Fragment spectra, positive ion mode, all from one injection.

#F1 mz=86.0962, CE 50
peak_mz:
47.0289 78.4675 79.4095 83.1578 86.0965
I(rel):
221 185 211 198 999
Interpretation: Composition C5H12N+; not identified further. This scan alone may not settle the call. Retention time: 13.3 min.

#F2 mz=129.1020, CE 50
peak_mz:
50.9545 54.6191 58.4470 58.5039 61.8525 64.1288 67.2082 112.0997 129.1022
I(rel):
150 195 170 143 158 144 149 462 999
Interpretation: Composition C6H13N2O+; not identified further. This scan alone may not settle the call. Retention time: 13.3 min.

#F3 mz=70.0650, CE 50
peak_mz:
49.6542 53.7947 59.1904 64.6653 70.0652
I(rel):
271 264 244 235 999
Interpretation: Composition C4H8N+; not identified further. Another ion of the same compound would help confirm this. Some main peaks are unassigned, so the spectrum may be mixed. Retention time: 13.3 min.

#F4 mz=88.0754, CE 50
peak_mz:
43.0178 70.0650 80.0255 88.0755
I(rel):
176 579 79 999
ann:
[C2H3O+] [C4H8N+] - [C4H10NO+ precursor]
Interpretation: C4H10NO+; most likely C4H9NO as [M+H]+. No structure assigned. Confidence 0.73. Retention time: 13.4 min.
Candidates for C4H9NO [M+H]+, with the chance of each: 2-(1-Aziridinyl)ethanol, OCCN1CC1, p=0.21 | something else, p=0.79

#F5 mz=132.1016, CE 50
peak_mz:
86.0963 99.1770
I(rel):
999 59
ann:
[C5H12N+] -
Interpretation: C6H14NO2+; most likely C6H13NO2 as [M+H]+. No structure assigned. Likely class: Carboxylic acids and derivatives. This scan alone may not settle the call. Confidence 0.92. Retention time: 13.4 min.
Candidates for C6H13NO2 [M+H]+, with the chance of each: Isoleucine, CCC(C)C(N)C(=O)O, p=0.48 | Leucine, CC(C)CC(N)C(=O)O, p=0.08 | Norleucine, CCCCC(N)C(=O)O, p=0.03 | something else, p=0.41

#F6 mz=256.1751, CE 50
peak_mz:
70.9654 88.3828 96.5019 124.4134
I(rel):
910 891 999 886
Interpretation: Composition C10H26NO6+; not identified further. Another ion of the same compound would help confirm this. Some main peaks are unassigned, so the spectrum may be mixed. Retention time: 13.4 min.

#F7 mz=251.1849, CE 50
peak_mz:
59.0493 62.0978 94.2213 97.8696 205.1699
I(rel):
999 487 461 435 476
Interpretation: Composition C12H27O5+; not identified further. Some main peaks are unassigned, so the spectrum may be mixed. Retention time: 13.4 min.

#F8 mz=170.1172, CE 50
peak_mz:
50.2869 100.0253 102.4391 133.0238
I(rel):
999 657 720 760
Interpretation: Composition C9H16NO2+; not identified further. This scan alone may not settle the call. Some main peaks are unassigned, so the spectrum may be mixed. Retention time: 13.4 min.

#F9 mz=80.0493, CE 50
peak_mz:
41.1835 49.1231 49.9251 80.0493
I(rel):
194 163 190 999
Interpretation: Composition C5H6N+; not identified further. May be an in-source fragment. Retention time: 13.4 min.

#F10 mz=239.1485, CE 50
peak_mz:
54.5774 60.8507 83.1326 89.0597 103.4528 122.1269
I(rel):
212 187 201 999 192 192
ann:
- - - [C4H9O2+] - -
Interpretation: Composition C10H23O6+; not identified further. This scan alone may not settle the call. Confidence 0.96. Retention time: 13.4 min.
Candidates for C10H22O6 [M+H]+, with the chance of each: pentaethylene glycol, OCCOCCOCCOCCOCCO, p=0.47 | something else, p=0.53

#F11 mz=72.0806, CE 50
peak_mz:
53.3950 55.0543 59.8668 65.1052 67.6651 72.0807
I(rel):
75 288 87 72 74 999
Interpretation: Composition C4H10N+; not identified further. This scan alone may not settle the call. Retention time: 13.4 min.

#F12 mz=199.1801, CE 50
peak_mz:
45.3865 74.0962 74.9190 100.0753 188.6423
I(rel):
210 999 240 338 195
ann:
- [C4H12N+] - [C5H10NO+] -
Interpretation: C11H23N2O+; most likely C11H22N2O as [M+H]+. No structure assigned. Confidence 0.73. Retention time: 13.4 min.
Candidates for C11H22N2O [M+H]+, with the chance of each: 3-cyclohexyl-1,1-diethylurea, CCN(CC)C(=O)NC1CCCCC1, p=0.29 | something else, p=0.71

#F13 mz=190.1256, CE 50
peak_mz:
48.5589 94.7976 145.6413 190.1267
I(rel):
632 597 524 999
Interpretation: Composition C9H20NOS+; not identified further. This scan alone may not settle the call. Some main peaks are unassigned, so the spectrum may be mixed. Retention time: 13.4 min.

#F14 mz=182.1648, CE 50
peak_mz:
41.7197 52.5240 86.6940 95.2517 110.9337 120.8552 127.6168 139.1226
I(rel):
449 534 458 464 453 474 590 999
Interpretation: Composition C10H20N3+; not identified further. This scan alone may not settle the call. Some main peaks are unassigned, so the spectrum may be mixed. Retention time: 13.4 min.

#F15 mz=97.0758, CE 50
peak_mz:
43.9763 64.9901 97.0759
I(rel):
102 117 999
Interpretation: Composition C5H9N2+; not identified further. This scan alone may not settle the call. Retention time: 13.4 min.

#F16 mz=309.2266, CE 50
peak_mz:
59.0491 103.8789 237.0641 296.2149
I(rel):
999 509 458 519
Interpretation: Ion formula probably C15H33O6+. Some main peaks are unassigned, so the spectrum may be mixed. Retention time: 13.4 min.

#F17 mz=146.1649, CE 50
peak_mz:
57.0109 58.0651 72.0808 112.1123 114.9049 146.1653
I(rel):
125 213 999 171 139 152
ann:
- [C3H8N+] [C4H10N+] - - [C7H20N3+ precursor]
Interpretation: Likely spermidine, NCCCCNCCCN or a close isomer (C7H19N3, [M+H]+). Likely class: Organonitrogen compounds. Confidence 0.82. Retention time: 13.4 min.
Candidates for C7H19N3 [M+H]+, with the chance of each: spermidine, NCCCCNCCCN, p=0.44 | something else, p=0.56

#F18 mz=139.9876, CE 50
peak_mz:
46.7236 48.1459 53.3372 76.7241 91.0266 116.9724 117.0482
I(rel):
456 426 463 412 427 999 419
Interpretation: Likely inorganic or metal-containing ion. This scan alone may not settle the call. Confidence 0.78. Retention time: 13.4 min.

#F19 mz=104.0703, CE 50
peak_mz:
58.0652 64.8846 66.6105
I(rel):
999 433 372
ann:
[C3H8N+] - -
Interpretation: C4H10NO2+; most likely C4H9NO2 as [M+H]+. No structure assigned. This scan alone may not settle the call. Confidence 0.78. Retention time: 13.4 min.
Candidates for C4H9NO2 [M+H]+, with the chance of each: Dimethylglycine, CN(C)CC(=O)O, p=0.30 | N-Ethylglycine, CCNCC(=O)O, p=0.04 | 3-amino-1-hydroxybutan-2-one, CC(N)C(=O)CO, p=0.03 | Methyl L-alaninate, COC(=O)C(C)N, p=0.03 | something else, p=0.60

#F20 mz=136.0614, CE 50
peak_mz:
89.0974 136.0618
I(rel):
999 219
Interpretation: Composition C5H6N5+; not identified further. This scan alone may not settle the call. Some main peaks are unassigned, so the spectrum may be mixed. The spectrum may be mixed. Retention time: 13.4 min.

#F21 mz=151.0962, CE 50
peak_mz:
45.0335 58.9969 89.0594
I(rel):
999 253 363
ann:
[C2H5O+] - [C4H9O2+]
Interpretation: C6H15O4+; most likely C6H14O4 as [M+H]+. No structure assigned. Confidence 0.73. Retention time: 13.4 min.
Candidates for C6H14O4 [M+H]+, with the chance of each: Triethylene glycol, OCCOCCOCCO, p=0.30 | something else, p=0.70

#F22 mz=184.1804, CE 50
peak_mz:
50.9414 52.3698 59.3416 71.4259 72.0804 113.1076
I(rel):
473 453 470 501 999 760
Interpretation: Composition C10H22N3+; not identified further. Some main peaks are unassigned, so the spectrum may be mixed. Retention time: 13.4 min.

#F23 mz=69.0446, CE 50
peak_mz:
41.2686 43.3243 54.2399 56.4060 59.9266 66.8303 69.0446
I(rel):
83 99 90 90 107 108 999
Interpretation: Composition C3H5N2+; not identified further. May be an in-source fragment. Retention time: 13.4 min.

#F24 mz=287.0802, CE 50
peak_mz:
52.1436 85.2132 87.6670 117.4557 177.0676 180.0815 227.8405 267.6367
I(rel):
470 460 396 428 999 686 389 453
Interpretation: Ion formula probably C9H21O6P2+. This scan alone may not settle the call. Some main peaks are unassigned, so the spectrum may be mixed. Retention time: 13.4 min.

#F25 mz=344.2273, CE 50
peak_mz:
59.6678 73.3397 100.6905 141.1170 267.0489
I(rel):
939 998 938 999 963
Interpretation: Ion formula probably C14H34NO8+. This scan alone may not settle the call. Some main peaks are unassigned, so the spectrum may be mixed. Retention time: 13.4 min.

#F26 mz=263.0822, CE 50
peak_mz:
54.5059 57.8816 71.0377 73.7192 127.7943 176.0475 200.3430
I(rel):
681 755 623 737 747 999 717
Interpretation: Composition C8H20KN2O3S+; not identified further. Another ion of the same compound would help confirm this. Some main peaks are unassigned, so the spectrum may be mixed. Retention time: 13.4 min.

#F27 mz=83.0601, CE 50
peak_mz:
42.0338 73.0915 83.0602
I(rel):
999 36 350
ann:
[C2H4N+] - [C4H7N2+ precursor]
Interpretation: Composition C4H7N2+; not identified further. This scan alone may not settle the call. Confidence 0.98. Retention time: 13.4 min.

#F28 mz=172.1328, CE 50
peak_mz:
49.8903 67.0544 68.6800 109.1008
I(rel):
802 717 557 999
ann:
- [C5H7+] - [C8H13+]
Interpretation: Composition C9H18NO2+; not identified further. Confidence 1.00. Retention time: 13.4 min.

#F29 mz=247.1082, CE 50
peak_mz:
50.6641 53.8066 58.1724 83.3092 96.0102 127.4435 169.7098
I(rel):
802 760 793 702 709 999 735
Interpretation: Composition C8H20N2NaO3S+; not identified further. Another ion of the same compound would help confirm this. Some main peaks are unassigned, so the spectrum may be mixed. Retention time: 13.4 min.

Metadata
MS platform: Thermo Orbitrap Exploris 240
Run type: blank
Study: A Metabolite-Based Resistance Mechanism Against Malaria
